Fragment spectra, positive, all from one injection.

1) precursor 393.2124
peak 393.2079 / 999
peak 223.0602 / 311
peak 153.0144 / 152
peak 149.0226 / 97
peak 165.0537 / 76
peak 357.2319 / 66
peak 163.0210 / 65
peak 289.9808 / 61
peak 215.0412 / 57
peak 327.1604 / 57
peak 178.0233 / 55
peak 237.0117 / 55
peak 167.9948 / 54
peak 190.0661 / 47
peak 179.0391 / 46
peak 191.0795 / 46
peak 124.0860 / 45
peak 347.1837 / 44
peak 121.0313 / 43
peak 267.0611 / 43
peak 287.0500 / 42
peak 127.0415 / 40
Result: Precursor loses HCl to 357.2319. Fragments with one fitting formula: 124.0860 C6H10N3+. No confident formula. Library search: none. It comes off at 54 s.

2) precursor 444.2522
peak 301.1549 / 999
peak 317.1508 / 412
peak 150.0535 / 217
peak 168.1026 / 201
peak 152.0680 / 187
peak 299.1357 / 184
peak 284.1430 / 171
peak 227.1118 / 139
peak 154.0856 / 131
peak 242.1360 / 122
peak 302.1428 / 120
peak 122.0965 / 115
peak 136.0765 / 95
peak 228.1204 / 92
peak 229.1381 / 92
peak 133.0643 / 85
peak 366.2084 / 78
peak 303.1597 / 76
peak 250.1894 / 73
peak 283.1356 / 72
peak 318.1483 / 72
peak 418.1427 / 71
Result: Tentative composition C24H34N3O5+. This scan alone may not settle the call. It comes off at 149 s.
Peaks:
122.0965 C8H12N+
133.0643 C9H9O+
154.0856 C8H12NO2+
284.1430 C21H18N+
301.1549 C17H21N2O3+
318.1483 C21H20NO2+

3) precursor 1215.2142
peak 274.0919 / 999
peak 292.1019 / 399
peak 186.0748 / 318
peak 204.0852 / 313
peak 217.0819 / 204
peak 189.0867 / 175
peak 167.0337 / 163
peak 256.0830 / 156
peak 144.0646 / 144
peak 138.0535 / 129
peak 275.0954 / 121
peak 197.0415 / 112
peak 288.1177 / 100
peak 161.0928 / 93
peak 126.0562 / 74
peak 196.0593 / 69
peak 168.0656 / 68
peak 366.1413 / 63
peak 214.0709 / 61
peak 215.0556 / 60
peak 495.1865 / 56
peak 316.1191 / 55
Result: Fragments with one fitting formula: 168.0656 C8H10NO3+, 144.0646 C6H10NO3+. No confident formula. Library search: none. It comes off at 237 s.

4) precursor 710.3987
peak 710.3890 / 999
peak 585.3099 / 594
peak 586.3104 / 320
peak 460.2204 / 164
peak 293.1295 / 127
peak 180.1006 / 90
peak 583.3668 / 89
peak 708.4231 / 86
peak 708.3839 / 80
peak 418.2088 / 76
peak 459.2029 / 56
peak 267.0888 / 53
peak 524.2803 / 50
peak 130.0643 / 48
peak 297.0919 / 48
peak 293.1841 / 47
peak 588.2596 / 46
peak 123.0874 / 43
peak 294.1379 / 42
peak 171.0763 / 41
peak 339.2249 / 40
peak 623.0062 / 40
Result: Fragments with one fitting formula: 171.0763 C7H11N2O3+, 130.0643 C9H8N+. No confident formula. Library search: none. It comes off at 236 s.

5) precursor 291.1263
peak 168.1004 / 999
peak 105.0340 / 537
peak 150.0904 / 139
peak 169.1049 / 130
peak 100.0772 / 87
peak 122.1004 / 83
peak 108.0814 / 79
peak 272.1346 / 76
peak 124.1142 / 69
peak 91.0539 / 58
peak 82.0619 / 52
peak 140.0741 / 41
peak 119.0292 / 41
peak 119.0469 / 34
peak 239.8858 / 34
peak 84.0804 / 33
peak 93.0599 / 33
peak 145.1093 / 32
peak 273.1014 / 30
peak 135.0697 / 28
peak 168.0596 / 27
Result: Fragments with one fitting formula: 91.0539 C7H7+. Candidate ion formulas, none certain: C17H15N4O+ 0.20. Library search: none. It comes off at 77 s.

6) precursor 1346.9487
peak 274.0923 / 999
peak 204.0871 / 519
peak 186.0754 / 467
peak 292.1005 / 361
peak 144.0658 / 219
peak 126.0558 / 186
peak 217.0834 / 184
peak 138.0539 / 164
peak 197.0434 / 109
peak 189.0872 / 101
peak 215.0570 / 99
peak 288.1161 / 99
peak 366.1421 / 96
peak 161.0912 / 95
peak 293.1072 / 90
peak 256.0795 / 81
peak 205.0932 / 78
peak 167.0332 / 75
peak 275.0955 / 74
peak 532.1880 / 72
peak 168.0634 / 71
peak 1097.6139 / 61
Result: Fragments with one fitting formula: 161.0912 C6H13N2O3+, 144.0658 C6H10NO3+. No confident formula. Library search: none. It comes off at 236 s.

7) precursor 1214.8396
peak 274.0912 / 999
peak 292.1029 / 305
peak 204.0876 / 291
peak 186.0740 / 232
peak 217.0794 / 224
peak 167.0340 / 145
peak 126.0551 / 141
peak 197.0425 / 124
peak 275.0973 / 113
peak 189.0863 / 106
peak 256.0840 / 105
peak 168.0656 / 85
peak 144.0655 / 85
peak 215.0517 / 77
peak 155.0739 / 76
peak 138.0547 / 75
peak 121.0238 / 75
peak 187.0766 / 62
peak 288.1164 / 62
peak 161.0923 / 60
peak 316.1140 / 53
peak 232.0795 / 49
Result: Fragments with one fitting formula: 168.0656 C8H10NO3+, 144.0655 C6H10NO3+, 138.0547 C7H8NO2+, 126.0551 C6H8NO2+. No confident formula. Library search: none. It comes off at 237 s.

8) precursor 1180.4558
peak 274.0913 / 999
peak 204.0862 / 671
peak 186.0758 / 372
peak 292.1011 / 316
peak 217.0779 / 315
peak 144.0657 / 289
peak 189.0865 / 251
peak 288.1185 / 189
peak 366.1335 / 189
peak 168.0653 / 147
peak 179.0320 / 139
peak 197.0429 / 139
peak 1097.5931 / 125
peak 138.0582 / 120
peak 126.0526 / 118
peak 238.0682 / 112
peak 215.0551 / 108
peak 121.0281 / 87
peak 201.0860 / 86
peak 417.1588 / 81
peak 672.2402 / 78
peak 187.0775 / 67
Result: Fragments with one fitting formula: 168.0653 C8H10NO3+, 144.0657 C6H10NO3+. No confident formula. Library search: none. It comes off at 217 s.

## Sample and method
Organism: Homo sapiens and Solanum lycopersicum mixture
Mass spectrometer: maXis
This injection: serum percent: 25; extract: 70/30 methanol/water, SPE Oasis HLB; material: mixture of human serum (NIST SRM 1950), human fecal extracts and tomato seedling extract
Data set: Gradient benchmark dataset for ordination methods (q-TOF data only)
